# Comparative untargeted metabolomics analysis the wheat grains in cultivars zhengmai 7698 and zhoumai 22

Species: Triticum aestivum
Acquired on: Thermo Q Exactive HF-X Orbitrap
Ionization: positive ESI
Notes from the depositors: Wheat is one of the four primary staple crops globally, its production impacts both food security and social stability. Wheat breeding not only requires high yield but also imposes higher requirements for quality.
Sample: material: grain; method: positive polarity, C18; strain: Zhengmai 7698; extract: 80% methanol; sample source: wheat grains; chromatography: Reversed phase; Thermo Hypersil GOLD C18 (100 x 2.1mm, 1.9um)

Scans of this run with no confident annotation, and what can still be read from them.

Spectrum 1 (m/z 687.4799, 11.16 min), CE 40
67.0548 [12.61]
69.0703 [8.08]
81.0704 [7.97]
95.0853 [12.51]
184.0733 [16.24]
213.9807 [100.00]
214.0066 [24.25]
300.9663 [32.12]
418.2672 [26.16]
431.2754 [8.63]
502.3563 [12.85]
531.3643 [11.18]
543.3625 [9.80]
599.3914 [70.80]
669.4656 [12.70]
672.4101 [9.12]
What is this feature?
Small ions: 95.0853 C7H11+, 81.0704 C6H9+, 69.0703 C5H9+, 67.0548 C5H7+. Formula: undetermined. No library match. The spectrum may be mixed.

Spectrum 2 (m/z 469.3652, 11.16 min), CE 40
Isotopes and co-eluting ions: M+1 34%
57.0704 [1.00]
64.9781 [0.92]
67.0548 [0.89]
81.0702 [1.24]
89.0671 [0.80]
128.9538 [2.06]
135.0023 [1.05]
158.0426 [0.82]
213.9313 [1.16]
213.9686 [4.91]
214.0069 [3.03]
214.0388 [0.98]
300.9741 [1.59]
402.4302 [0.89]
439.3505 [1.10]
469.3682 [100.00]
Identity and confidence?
Small ions: 81.0702 C6H9+, 67.0548 C5H7+, 57.0704 C4H9+. Formula: undetermined. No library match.

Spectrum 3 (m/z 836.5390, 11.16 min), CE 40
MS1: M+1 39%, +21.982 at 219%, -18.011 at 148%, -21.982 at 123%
67.0549 [18.43] <C5H7+>
69.0705 [19.08] <C5H9+>
71.0736 [18.37]
79.0548 [11.81] <C6H7+>
81.0702 [26.68] <C6H9+>
83.0860 [14.79] <C6H11+>
86.0968 [100.00] <C5H12N+>
92.9458 [4.36]
93.0702 [9.39] <C7H9+>
95.0859 [26.20] <C7H11+>
97.1018 [7.98] <C7H13+>
107.0857 [6.85] <C8H11+>
109.1015 [10.72] <C8H13+>
121.1011 [10.02] <C9H13+>
122.8655 [3.86]
124.9996 [7.23]
127.9500 [4.07]
146.9816 [97.85] <C2H5NaO4P+>
184.0739 [23.82]
300.9651 [38.03]
319.1570 [4.50]
435.6755 [3.94]
457.0583 [4.08]
530.3216 [4.64] <C25H50NNaO7P+>
576.5112 [7.05]
583.2252 [4.50]
619.7513 [4.42]
631.5657 [7.83]
653.4570 [62.74]
675.9230 [5.70]
709.7574 [9.58]
709.8845 [5.73]
777.4763 [54.18]
778.4637 [10.22] <C40H70NNaO10P+ (loss of C4H10)>
Identity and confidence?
A weak lead: PC 36:4;O2, C44H80NO10P, [M+Na]+. This scan alone may not settle the call. Estimated probability 0.69.
